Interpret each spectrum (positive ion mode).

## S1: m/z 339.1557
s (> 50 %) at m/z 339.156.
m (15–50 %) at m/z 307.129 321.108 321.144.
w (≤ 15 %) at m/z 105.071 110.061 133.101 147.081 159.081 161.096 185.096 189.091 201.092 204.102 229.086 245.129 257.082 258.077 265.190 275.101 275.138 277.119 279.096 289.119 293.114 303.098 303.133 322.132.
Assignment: Ion formula C16H23N2O6+; adduct and structure open. (p = 0.94). Elutes at 2.4 min.
Structure candidates for C16H22N2O6 [M+H]+, most likely first: 0.13 Pyriferine b, C=C1CCC(OC)C(=O)C1=C(O)C1(C)NC(=O)CCC(N)C(=O)O1 | 0.87 not listed

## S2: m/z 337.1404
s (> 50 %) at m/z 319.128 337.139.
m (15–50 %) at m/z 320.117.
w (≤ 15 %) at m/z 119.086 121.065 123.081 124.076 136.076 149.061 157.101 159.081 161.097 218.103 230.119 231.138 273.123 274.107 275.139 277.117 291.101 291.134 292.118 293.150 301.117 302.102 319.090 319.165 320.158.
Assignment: Ion formula C16H21N2O6+; adduct and structure open. A better scan would help confirm this. Elutes at 2.4 min.

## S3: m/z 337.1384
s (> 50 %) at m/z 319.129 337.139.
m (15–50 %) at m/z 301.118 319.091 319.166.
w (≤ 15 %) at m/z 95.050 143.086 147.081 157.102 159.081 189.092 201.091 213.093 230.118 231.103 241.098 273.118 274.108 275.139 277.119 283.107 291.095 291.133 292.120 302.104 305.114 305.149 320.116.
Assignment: Neutral losses: H2O to 319.129, 2 H2O to 301.118, CH2O2 to 291.133, C2H4O2 to 277.119. Tentative composition C16H21N2O6+. (p = 0.85). Elutes at 2.7 min.

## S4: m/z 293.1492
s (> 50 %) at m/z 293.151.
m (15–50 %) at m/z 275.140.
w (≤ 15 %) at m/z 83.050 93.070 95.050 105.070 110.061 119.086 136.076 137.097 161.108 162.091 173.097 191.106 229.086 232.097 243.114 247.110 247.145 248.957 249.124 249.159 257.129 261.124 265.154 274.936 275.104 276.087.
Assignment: Neutral losses: H2O to 275.140, CO to 265.154, CH4O to 261.124, CH2O2 to 247.145. Tentative composition C15H21N2O4+. (p = 0.59). Elutes at 2.6 min.

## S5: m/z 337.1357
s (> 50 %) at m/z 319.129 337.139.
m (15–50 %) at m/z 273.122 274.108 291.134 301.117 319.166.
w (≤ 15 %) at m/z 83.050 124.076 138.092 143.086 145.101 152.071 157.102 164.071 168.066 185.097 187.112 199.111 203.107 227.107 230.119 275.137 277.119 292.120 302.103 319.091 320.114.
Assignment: Neutral losses: 2 H2O to 301.117. Low-mass fragments fit 157.102 C12H13+, 145.101 C11H13+, 143.086 C11H11+, 138.092 C8H12NO+, 83.050 C5H7O+. Elutes at 2.6 min.

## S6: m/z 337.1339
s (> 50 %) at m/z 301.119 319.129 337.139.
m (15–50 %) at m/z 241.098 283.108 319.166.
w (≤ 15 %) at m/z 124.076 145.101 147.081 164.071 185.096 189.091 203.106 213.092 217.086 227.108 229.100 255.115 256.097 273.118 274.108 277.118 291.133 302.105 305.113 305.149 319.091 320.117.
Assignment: Neutral losses: CH2O2 + H2O to 273.118. Low-mass fragments fit 145.101 C11H13+, 124.076 C7H10NO+. Elutes at 2.7 min.

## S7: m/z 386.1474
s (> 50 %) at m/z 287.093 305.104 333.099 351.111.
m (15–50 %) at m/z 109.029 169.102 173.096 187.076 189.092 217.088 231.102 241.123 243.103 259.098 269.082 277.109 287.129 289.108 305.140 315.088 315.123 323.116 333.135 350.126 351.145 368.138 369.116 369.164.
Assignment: Neutral losses: H2O to 368.138, H2O + NH3 to 351.111. Ion formula C17H24NO9+; adduct and structure open. (p = 1.00). Elutes at 2.6 min.

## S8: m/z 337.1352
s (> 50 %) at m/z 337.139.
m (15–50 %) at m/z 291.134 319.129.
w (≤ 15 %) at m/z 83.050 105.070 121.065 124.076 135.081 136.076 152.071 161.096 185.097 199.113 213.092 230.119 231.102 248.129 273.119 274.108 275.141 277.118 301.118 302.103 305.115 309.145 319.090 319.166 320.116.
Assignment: Neutral losses: CH2O2 + H2O to 273.119. Low-mass fragments fit 152.071 C8H10NO2+, 135.081 C9H11O+, 121.065 C8H9O+, 105.070 C8H9+, 83.050 C5H7O+. Elutes at 2.6 min.

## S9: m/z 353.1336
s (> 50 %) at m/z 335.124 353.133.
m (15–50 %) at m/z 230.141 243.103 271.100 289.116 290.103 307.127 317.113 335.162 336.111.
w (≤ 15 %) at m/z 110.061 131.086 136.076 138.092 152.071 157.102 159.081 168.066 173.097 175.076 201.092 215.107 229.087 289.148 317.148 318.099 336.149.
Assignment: Likely metal adduct ion. (p = 0.63). Elutes at 2.6 min.

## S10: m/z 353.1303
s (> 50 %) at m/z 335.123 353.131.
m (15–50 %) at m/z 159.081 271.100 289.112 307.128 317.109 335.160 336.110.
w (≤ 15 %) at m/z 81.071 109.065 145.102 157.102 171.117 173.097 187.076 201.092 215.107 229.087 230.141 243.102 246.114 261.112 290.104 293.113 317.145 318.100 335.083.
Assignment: Reads as calcium adduct ion (CaC16H26N2O2Cl+). (p = 0.71). Elutes at 2.6 min.

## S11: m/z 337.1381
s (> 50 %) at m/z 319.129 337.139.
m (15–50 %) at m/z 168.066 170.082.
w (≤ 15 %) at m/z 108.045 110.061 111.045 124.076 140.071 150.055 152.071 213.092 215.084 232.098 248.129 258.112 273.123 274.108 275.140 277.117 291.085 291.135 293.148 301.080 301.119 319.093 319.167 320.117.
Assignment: Neutral losses: H2O to 319.129, 2 H2O to 301.119, CH2O2 to 291.135, CH2O2 + H2O to 273.123. Tentative composition C16H21N2O6+. A better scan would help confirm this. (p = 0.89). Elutes at 2.5 min.

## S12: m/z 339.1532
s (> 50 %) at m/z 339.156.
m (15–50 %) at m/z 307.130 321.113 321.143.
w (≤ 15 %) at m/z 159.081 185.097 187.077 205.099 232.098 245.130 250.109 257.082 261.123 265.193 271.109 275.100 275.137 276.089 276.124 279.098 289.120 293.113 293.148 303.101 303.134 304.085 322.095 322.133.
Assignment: Neutral losses: H2O to 321.143, CH2O2 to 293.148, C2H6O to 293.113. Ion formula C16H23N2O6+; adduct and structure open. Elutes at 2.4 min.

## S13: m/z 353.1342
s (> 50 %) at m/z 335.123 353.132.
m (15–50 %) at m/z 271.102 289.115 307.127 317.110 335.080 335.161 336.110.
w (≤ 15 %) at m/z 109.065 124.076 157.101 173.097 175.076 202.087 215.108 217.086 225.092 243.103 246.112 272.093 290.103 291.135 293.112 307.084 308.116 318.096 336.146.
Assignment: Neutral losses: NH3 to 336.110. Low-mass fragments fit 157.101 C12H13+, 124.076 C7H10NO+, 109.065 C7H9O+. Elutes at 2.4 min.

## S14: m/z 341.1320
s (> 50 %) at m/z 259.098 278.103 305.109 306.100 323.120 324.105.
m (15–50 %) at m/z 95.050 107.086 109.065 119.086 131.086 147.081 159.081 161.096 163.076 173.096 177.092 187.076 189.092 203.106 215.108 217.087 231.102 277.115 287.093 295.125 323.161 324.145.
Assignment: Low-mass fragments fit 131.086 C10H11+, 119.086 C9H11+, 109.065 C7H9O+, 107.086 C8H11+, 95.050 C6H7O+. Elutes at 2.7 min.

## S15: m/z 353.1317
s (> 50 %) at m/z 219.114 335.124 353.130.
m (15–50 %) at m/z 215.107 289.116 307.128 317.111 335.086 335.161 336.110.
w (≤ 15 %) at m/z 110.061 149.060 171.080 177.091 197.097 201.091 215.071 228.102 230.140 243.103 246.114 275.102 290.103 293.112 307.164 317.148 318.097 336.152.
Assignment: Neutral losses: 2 H2O to 317.111, CH2O2 to 307.128, C2H4O2 to 293.112, CH2O2 + H2O to 289.116. Tentative composition C17H19F2N2O4+. A better scan would help confirm this. Elutes at 2.5 min.

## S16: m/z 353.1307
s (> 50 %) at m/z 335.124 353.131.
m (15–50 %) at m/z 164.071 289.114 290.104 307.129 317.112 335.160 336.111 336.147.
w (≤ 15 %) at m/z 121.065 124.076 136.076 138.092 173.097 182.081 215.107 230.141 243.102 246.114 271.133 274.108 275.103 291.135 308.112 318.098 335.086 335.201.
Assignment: Likely metal adduct ion. (p = 0.63). Elutes at 2.6 min.

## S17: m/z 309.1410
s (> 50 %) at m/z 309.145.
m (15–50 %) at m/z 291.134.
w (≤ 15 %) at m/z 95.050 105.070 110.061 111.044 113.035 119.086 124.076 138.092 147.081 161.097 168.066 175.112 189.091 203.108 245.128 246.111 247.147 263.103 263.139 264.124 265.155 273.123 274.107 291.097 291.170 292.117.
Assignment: Likely metal adduct ion. (p = 0.69). Elutes at 2.7 min.

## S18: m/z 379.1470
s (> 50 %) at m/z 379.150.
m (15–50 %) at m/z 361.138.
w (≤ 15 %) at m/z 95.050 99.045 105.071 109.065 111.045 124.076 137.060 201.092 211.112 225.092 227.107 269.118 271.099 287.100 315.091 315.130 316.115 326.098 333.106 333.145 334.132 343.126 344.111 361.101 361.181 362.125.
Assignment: Neutral losses: H2O to 361.138, H2O + NH3 to 344.111, 2 H2O to 343.126, C2H6O to 333.106. Tentative composition C19H21F2N2O4+. A better scan would help confirm this. (p = 0.66). Elutes at 2.7 min.

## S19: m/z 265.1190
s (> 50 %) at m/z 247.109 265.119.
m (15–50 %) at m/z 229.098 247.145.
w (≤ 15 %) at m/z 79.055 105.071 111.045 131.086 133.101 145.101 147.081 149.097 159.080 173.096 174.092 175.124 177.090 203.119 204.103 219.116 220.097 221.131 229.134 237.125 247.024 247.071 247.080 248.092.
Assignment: Neutral losses: H2O to 247.109, 2 H2O to 229.098. Tentative composition C13H17N2O4+. (p = 0.75). Elutes at 2.4 min.

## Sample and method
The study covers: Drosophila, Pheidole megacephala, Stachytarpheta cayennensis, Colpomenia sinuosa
Mass spectrometer: Q Exactive
Extract: methanol (100%)
Latitude and longitude as deposited: 21.64 N, 158.07 W
Method: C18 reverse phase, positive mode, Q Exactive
Material: seawater dissolved organic matter
Title: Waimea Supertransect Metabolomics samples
